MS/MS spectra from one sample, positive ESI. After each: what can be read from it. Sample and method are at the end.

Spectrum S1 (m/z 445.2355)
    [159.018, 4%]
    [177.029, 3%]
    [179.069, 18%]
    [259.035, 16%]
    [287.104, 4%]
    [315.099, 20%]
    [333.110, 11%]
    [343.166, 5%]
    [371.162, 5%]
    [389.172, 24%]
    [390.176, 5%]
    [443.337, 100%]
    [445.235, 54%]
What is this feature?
Best ion formula, uncertain: C20H39NaO7P+. Retention time: 8.0 min.

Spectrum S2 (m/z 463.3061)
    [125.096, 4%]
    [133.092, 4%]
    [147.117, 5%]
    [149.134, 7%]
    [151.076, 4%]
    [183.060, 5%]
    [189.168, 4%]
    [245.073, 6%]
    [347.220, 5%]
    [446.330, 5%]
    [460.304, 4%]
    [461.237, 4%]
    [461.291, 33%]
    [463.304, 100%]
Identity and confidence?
Fragments with one fitting formula: 147.117 C11H15+. Formula: undetermined. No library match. Retention time: 8.0 min.

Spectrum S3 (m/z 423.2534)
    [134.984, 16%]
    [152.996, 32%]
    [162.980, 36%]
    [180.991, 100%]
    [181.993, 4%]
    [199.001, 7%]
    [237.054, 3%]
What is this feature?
[M+H]+ of C20H39O7P; best candidate, uncertain: dibutyl 2-dibutoxyphosphorylbutanedioate, CCCCOC(=O)CC(C(=O)OCCCC)P(=O)(OCCCC)OCCCC. This scan alone may not settle the call. Confidence 0.55. Retention time: 8.1 min.
Chance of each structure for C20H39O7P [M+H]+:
- dibutyl 2-dibutoxyphosphorylbutanedioate, CCCCOC(=O)CC(C(=O)OCCCC)P(=O)(OCCCC)OCCCC 55%
- something else 45%
Assigned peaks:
- 199.001 C4H8O7P+
- 180.991 C4H6O6P+
- 162.980 C4H4O5P+
- 152.996 C3H6O5P+
- 134.984 C3H4O4P+

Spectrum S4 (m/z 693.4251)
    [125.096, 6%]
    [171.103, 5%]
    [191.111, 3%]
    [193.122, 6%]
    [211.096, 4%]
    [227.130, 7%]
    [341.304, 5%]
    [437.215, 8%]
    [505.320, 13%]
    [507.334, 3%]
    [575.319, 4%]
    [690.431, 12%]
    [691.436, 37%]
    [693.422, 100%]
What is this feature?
Formula: undetermined. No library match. Retention time: 8.1 min.

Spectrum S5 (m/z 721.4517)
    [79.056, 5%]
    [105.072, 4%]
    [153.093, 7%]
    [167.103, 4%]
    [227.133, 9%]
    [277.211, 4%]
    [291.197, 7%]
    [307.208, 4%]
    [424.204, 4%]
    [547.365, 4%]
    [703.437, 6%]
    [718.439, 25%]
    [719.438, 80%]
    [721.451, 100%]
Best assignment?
Fragments with one fitting formula: 153.093 C9H13O2+, 79.056 C6H7+. Formula: undetermined. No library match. Retention time: 8.2 min.

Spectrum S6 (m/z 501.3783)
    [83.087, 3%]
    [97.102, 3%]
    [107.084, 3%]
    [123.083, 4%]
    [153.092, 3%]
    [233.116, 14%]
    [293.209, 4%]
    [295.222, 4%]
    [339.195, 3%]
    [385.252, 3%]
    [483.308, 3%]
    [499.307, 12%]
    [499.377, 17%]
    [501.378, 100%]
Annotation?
Fragments with one fitting formula: 97.102 C7H13+, 83.087 C6H11+. Formula: undetermined. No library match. Retention time: 8.2 min.

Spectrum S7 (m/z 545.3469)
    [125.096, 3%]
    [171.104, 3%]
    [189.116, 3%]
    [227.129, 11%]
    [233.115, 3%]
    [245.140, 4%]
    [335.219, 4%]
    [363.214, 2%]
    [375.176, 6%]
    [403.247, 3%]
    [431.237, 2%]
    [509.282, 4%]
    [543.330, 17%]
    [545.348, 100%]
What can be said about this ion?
Formula: undetermined. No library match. Retention time: 8.3 min.

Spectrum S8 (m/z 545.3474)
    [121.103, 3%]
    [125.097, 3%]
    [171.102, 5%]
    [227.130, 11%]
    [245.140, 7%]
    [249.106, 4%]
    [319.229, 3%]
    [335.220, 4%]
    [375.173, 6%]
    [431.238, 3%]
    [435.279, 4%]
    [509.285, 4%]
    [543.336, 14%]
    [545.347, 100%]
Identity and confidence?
Best ion formula, uncertain: C32H49O7+. Retention time: 8.3 min.

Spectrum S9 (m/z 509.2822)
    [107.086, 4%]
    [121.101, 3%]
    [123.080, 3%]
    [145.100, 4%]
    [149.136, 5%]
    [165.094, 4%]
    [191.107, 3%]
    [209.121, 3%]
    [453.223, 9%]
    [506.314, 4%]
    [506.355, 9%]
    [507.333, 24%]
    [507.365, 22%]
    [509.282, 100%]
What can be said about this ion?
Best ion formula, uncertain: C29H43NaO4P+. This ion alone may not settle the call. Retention time: 8.3 min.

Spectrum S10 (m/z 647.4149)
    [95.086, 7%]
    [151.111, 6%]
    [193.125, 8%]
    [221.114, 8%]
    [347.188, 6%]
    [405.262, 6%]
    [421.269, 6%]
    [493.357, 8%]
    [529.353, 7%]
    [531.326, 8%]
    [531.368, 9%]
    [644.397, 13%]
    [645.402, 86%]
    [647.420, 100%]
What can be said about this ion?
Fragments with one fitting formula: 95.086 C7H11+. Formula: undetermined. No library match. Retention time: 8.3 min.

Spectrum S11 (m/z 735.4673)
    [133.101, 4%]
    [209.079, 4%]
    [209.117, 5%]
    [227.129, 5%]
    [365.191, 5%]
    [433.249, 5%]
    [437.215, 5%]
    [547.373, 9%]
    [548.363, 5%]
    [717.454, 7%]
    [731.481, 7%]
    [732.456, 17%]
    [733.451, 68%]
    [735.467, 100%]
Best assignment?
Formula: undetermined. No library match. Retention time: 8.4 min.

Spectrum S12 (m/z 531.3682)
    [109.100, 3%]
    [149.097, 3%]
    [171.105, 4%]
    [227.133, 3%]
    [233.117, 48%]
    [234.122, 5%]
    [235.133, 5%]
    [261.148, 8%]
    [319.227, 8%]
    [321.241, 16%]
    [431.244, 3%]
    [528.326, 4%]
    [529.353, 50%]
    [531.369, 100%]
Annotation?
Ion C30H52NaO6+, likely [M+Na]+ of C30H52O6; structure open. Confidence 0.78. Retention time: 8.4 min.
Assigned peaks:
- 531.369 precursor
- 431.244 C23H36NaO6+
- 149.097 C10H13O+

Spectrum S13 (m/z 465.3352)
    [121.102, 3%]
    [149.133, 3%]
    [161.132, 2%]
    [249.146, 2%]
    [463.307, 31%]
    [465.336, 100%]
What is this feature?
Best ion formula, uncertain: C29H46NaO3+. This ion alone may not settle the call. Retention time: 8.4 min.

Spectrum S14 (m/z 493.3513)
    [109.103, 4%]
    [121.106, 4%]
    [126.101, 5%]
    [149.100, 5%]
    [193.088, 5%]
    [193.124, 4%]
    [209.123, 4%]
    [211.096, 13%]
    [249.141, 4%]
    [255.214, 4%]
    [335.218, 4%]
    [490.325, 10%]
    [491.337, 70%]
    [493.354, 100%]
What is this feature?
Best ion formula, uncertain: C27H50NaO6+. Retention time: 8.4 min.

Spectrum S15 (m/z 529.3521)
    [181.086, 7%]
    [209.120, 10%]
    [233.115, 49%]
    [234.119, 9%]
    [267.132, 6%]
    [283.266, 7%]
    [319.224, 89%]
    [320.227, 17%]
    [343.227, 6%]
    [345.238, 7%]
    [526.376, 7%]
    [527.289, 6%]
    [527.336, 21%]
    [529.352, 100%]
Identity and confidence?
Best ion formula, uncertain: C30H50NaO6+. Confidence 0.50. Retention time: 8.6 min.
Assigned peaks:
- 529.352 precursor
- 319.224 C18H32NaO3+
- 283.266 C18H35O2+
- 233.115 C12H18NaO3+
- 181.086 C10H13O3+

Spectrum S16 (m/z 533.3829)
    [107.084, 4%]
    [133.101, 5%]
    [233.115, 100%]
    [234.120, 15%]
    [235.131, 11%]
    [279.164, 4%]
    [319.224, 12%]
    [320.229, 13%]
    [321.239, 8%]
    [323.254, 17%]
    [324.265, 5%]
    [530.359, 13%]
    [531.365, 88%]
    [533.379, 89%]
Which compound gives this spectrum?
Best ion formula, uncertain: C30H54NaO6+. Confidence 0.50. Retention time: 8.6 min.
Assigned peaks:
- 533.379 precursor
- 323.254 C18H36NaO3+
- 321.239 C18H34NaO3+
- 319.224 C18H32NaO3+
- 235.131 C12H20NaO3+
- 233.115 C12H18NaO3+

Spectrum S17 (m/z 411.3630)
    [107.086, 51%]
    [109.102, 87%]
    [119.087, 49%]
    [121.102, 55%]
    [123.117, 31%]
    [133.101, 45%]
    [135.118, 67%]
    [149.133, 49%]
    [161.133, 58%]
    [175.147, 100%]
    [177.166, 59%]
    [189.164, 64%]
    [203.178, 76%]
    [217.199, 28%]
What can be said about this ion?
Ion C29H47O+, likely [M+H]+ of C29H46O; structure open. Confidence 0.81. Retention time: 8.7 min.
Chance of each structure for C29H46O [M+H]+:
- CC1(C)CCC2CCC3(C)C(=CCC4C5(C)CCC(=O)C(C)(C)C5CCC43C)C2C1 29%
- CC1CCC2(C)CCC3(C)C(=CCC4C5(C)CCC(=O)C(C)C5CCC43C)C2C1C 3%
- something else 68%
Assigned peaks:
- 189.164 C14H21+
- 175.147 C13H19+
- 161.133 C12H17+
- 149.133 C11H17+
- 135.118 C10H15+
- 133.101 C10H13+
- 123.117 C9H15+
- 121.102 C9H13+
- 119.087 C9H11+
- 109.102 C8H13+
- 107.086 C8H11+

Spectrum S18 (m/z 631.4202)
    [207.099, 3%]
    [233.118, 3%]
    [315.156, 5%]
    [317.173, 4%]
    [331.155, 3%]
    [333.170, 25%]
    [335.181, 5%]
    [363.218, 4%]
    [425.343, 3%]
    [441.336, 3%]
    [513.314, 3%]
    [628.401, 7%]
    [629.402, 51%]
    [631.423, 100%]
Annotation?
Formula: undetermined. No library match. Retention time: 8.7 min.

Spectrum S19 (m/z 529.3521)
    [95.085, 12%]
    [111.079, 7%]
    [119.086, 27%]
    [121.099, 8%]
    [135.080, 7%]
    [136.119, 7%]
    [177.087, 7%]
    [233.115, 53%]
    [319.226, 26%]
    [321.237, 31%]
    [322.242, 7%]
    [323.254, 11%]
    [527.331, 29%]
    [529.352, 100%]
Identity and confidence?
Best ion formula, uncertain: C30H50NaO6+. This scan alone may not settle the call. Confidence 0.71. Retention time: 8.7 min.
Assigned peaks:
- 529.352 precursor
- 323.254 C18H36NaO3+
- 233.115 C12H18NaO3+
- 135.080 C9H11O+
- 119.086 C9H11+
- 111.079 C5H12NaO+
- 95.085 C7H11+

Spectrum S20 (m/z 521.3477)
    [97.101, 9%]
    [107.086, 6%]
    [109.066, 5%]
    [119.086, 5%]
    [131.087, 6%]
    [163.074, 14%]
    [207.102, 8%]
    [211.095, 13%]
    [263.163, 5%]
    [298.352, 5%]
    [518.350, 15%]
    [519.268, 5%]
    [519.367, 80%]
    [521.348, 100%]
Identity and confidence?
Fragments with one fitting formula: 131.087 C10H11+, 119.086 C9H11+, 107.086 C8H11+, 97.101 C7H13+. Formula: undetermined. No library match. Retention time: 8.7 min.

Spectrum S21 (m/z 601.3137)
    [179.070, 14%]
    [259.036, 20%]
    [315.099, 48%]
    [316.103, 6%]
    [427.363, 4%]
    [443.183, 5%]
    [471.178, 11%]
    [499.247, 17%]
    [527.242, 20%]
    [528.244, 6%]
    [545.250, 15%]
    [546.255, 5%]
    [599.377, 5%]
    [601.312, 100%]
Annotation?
Ion C28H51NaO10P+, likely [M+Na]+ of C28H51O10P; structure open. Confidence 0.84. Retention time: 8.8 min.
Assigned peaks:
- 601.312 precursor
- 545.250 C24H43NaO10P+ loss of C4H8
- 527.242 C24H41NaO9P+ loss of C4H10O
- 471.178 C20H33NaO9P+
- 443.183 C19H33NaO8P+

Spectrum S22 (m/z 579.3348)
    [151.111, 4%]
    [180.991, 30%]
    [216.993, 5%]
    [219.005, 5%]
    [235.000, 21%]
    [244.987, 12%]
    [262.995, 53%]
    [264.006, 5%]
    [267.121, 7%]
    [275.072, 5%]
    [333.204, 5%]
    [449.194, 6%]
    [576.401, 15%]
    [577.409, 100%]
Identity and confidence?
Best ion formula, uncertain: C28H52O10P+. This ion alone may not settle the call. Confidence 0.80. Retention time: 8.8 min.
Assigned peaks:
- 449.194 C20H34O9P+
- 262.995 C8H8O8P+
- 244.987 C8H6O7P+
- 235.000 C7H8O7P+
- 219.005 C7H8O6P+
- 180.991 C4H6O6P+
- 151.111 C10H15O+

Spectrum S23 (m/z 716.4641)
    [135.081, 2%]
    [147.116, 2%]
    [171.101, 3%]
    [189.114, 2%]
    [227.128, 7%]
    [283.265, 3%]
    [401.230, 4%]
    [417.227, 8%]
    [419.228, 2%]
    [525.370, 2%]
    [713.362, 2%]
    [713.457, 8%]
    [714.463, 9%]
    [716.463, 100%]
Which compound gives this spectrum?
Best ion formula, uncertain: C34H70NO12S+. This scan alone may not settle the call. Retention time: 8.9 min.

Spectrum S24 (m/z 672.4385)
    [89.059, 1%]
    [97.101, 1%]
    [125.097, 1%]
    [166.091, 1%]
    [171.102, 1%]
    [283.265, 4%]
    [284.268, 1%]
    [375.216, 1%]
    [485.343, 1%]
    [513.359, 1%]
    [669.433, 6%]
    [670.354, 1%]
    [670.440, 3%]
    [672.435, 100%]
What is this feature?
Fragments with one fitting formula: 97.101 C7H13+, 89.059 C4H9O2+. Possible markers: 89.059 (polyethylene glycol unit). Formula: undetermined. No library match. Retention time: 8.9 min.

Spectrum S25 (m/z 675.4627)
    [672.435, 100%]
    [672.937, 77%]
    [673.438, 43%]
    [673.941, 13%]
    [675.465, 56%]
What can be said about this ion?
Best ion formula, uncertain: C34H68NaO11+. Retention time: 8.9 min.

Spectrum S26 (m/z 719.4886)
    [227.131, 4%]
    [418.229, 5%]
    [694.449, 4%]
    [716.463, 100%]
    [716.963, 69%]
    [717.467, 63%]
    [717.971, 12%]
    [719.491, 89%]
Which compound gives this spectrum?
Best ion formula, uncertain: C36H72NaO12+. Retention time: 8.9 min.

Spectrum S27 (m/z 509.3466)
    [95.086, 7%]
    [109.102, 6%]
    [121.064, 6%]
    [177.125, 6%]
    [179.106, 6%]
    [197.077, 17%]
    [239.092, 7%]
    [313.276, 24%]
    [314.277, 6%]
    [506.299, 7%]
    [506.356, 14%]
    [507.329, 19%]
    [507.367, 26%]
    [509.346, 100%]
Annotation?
Fragments with one fitting formula: 109.102 C8H13+, 95.086 C7H11+. Formula: undetermined. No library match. Retention time: 8.9 min.

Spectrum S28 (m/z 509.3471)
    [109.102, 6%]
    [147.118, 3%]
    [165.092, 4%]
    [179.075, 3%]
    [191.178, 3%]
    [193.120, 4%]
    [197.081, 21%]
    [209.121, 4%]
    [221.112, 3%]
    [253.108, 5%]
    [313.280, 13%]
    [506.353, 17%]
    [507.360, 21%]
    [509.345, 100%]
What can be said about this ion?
Fragments with one fitting formula: 147.118 C11H15+, 109.102 C8H13+. Formula: undetermined. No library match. Retention time: 8.9 min.

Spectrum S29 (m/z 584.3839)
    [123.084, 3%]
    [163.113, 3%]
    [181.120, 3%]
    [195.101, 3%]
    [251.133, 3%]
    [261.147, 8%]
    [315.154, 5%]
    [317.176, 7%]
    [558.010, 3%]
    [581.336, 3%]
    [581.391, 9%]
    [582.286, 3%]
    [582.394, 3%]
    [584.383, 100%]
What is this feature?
Fragments with one fitting formula: 163.113 C11H15O+. Formula: undetermined. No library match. Retention time: 9.0 min.

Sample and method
Organism or sample type: Homo sapiens
Acquired on: maXis
Preparation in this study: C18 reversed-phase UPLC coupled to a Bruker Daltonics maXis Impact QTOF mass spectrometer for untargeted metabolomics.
Method: C18 RP-UPLC, Bruker maXis Impact
Study: ONR Fecal match - ONR Plasma match
